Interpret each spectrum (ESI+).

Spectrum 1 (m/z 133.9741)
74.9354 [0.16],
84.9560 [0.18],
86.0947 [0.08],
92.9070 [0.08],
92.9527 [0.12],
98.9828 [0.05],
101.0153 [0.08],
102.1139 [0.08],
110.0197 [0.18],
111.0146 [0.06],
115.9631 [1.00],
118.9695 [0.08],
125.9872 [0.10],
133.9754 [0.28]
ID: Likely inorganic or metal-containing ion. Estimated probability 0.80. It comes off at 14.7 min.

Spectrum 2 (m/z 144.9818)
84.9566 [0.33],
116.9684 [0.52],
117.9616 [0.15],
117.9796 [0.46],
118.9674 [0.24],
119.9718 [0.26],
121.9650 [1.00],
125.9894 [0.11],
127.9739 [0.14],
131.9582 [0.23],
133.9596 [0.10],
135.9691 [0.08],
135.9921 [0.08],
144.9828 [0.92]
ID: Likely inorganic or metal-containing ion. Estimated probability 0.80. It comes off at 14.7 min.

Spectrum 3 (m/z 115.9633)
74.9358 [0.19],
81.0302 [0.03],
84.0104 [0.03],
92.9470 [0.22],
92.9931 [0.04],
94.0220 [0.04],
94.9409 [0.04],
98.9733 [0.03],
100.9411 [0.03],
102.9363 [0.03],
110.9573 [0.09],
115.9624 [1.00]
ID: Likely inorganic or metal-containing ion. Estimated probability 0.80. It comes off at 14.7 min.

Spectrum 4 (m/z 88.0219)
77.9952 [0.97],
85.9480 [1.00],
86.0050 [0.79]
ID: Tentative composition C3H6NS+. It comes off at 14.7 min.

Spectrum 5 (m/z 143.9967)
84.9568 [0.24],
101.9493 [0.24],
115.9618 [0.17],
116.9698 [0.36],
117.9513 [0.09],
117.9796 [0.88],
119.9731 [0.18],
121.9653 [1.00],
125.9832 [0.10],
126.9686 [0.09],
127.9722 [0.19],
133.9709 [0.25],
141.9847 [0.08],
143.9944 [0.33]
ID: Likely inorganic or metal-containing ion. Estimated probability 0.80. It comes off at 14.7 min.

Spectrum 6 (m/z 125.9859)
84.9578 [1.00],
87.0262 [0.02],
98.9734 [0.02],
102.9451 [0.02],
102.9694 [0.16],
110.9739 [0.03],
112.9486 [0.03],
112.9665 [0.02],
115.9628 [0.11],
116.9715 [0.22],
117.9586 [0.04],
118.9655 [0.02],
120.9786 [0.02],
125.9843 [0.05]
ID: Likely inorganic or metal-containing ion. Estimated probability 0.80. It comes off at 14.7 min.

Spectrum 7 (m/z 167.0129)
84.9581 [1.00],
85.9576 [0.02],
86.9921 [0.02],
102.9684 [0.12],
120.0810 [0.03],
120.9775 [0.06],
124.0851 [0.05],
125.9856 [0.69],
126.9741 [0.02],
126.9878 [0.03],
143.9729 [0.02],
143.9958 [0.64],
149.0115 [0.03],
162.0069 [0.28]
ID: Likely inorganic or metal-containing ion. Estimated probability 0.80. It comes off at 14.8 min.

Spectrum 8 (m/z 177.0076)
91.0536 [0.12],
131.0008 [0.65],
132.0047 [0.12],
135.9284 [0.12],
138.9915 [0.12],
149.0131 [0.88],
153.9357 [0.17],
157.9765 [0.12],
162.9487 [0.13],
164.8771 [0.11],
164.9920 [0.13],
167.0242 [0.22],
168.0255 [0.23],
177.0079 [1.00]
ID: Likely metal adduct ion. A better scan would help confirm this. Estimated probability 0.95. It comes off at 14.8 min.

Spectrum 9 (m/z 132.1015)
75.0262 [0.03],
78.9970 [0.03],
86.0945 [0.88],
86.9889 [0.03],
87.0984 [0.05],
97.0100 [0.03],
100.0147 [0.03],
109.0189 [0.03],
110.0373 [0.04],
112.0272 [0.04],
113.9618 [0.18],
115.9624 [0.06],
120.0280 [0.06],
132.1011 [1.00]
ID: Composition C6H14NO2+; not identified further. A better scan would help confirm this. It comes off at 14.8 min.

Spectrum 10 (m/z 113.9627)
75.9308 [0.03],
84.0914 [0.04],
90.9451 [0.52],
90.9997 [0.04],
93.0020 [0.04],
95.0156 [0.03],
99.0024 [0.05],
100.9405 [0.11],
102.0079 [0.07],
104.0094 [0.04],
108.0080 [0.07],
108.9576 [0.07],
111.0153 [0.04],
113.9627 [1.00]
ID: Likely inorganic or metal-containing ion. Estimated probability 0.80. It comes off at 14.8 min.

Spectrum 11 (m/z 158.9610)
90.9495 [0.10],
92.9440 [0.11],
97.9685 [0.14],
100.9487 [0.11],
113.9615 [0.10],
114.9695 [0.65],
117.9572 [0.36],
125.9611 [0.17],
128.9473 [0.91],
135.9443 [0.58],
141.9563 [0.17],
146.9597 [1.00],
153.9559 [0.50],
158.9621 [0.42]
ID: Likely inorganic or metal-containing ion. Estimated probability 0.80. It comes off at 14.8 min.

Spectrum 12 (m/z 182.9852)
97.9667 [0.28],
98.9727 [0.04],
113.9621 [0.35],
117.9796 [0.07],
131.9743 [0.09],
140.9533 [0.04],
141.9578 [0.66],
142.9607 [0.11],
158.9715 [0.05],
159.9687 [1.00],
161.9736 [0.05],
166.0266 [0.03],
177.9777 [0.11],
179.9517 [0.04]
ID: Likely inorganic or metal-containing ion. Estimated probability 0.80. It comes off at 14.8 min.

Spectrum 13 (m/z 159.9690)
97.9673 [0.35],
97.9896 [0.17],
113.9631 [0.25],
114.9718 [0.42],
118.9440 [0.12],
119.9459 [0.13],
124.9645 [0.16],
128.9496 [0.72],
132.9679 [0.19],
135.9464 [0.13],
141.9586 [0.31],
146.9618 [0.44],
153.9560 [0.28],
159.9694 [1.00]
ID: Likely inorganic or metal-containing ion. Estimated probability 0.80. It comes off at 14.9 min.

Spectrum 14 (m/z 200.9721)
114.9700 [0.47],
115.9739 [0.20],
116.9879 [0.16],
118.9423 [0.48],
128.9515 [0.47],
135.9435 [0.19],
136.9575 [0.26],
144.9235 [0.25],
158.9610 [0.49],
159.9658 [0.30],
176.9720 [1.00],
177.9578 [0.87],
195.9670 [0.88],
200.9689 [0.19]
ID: Likely inorganic or metal-containing ion. Estimated probability 0.80. It comes off at 14.9 min.

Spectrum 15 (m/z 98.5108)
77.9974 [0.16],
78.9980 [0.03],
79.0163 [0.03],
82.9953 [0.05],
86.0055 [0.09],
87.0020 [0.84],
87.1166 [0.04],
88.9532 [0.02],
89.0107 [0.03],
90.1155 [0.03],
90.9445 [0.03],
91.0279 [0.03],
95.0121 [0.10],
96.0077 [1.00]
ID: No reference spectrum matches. Formula: undetermined. It comes off at 14.9 min.

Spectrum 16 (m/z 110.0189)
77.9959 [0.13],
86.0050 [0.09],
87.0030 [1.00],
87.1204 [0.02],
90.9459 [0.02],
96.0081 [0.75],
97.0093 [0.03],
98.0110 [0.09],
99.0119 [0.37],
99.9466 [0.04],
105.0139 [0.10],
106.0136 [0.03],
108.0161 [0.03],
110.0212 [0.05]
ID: Likely magnesium adduct ion: MgC2H7O2Na+. Estimated probability 0.81. It comes off at 14.9 min.

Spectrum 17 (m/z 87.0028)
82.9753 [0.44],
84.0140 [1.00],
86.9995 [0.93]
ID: Likely inorganic or metal-containing ion. A better scan would help confirm this. Estimated probability 0.73. It comes off at 14.9 min.

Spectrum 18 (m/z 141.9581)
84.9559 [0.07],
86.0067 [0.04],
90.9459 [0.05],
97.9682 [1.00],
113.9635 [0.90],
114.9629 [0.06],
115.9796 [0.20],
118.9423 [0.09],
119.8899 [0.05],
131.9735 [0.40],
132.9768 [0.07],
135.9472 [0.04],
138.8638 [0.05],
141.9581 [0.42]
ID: Likely inorganic or metal-containing ion. Estimated probability 0.80. It comes off at 14.9 min.

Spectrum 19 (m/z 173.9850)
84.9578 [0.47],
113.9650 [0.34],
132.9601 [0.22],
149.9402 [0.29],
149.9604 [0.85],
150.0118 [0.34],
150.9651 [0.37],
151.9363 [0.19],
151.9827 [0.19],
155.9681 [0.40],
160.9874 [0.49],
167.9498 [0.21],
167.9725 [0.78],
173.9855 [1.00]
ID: Likely inorganic or metal-containing ion. Estimated probability 0.65. It comes off at 14.9 min.

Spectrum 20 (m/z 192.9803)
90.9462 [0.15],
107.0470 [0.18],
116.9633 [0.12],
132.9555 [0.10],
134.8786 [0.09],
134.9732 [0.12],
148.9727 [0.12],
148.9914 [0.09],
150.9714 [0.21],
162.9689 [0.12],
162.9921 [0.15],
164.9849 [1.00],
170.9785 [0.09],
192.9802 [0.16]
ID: Likely inorganic or metal-containing ion. Estimated probability 0.65. It comes off at 15.0 min.

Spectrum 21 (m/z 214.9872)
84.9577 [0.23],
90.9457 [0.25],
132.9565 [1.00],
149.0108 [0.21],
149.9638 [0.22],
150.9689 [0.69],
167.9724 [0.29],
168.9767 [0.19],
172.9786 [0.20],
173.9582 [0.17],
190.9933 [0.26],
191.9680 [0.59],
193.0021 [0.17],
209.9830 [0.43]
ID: Likely inorganic or metal-containing ion. Estimated probability 0.80. It comes off at 15.0 min.

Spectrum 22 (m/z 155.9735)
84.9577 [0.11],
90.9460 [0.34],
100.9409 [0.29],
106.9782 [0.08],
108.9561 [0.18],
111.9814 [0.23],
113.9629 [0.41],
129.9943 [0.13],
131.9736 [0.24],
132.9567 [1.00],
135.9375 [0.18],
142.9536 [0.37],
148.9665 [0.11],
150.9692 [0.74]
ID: Likely inorganic or metal-containing ion. Estimated probability 0.80. It comes off at 15.0 min.

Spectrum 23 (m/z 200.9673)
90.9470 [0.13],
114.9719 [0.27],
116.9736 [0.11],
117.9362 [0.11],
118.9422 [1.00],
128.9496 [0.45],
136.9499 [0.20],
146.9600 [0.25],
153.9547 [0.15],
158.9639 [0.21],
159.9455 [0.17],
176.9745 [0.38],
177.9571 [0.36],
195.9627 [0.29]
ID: Likely inorganic or metal-containing ion. Estimated probability 0.80. It comes off at 15.0 min.

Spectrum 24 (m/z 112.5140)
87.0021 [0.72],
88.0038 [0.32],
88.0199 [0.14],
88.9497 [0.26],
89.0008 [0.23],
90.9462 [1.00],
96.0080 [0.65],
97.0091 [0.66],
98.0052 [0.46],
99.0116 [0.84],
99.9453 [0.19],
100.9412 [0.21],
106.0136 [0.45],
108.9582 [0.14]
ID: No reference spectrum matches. Formula: undetermined. It comes off at 15.0 min.

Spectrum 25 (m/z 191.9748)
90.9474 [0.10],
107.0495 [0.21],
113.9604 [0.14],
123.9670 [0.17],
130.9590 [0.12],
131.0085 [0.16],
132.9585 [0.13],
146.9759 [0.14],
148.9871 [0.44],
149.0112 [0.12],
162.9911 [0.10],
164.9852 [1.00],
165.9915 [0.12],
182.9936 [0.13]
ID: Likely inorganic or metal-containing ion. Estimated probability 0.65. It comes off at 15.0 min.

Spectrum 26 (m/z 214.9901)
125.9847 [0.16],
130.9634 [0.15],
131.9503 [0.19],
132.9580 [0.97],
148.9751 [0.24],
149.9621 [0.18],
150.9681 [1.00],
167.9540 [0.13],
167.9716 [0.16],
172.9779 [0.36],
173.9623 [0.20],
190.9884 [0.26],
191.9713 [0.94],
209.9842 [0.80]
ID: Likely inorganic or metal-containing ion. Estimated probability 0.80. It comes off at 15.0 min.

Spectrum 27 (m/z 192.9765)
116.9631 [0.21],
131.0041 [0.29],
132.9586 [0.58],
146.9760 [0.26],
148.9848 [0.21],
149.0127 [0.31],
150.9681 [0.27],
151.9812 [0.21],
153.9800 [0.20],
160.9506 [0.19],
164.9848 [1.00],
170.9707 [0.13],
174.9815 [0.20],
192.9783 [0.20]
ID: Likely inorganic or metal-containing ion. Estimated probability 0.65. It comes off at 15.0 min.

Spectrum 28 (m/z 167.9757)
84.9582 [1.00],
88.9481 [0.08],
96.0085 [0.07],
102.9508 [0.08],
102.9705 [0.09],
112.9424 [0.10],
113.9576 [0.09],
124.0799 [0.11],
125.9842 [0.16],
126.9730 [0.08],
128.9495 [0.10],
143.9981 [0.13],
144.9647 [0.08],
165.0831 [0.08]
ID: Likely inorganic or metal-containing ion. Estimated probability 0.65. It comes off at 15.0 min.

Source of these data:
Organism: Mus musculus
Acquired on: maXis
Preparation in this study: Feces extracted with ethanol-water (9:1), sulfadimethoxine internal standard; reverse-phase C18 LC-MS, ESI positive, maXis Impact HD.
Sample metadata: material: feces; genotype: Iga knockout; treatment: normal chow diet; time: 11 months; extract: ethanol-water (9:1); strain: C57Bl/6; health: no IgA; method: reverse phase C18, ESI positive, maXis Impact HD; antibiotics: none
Data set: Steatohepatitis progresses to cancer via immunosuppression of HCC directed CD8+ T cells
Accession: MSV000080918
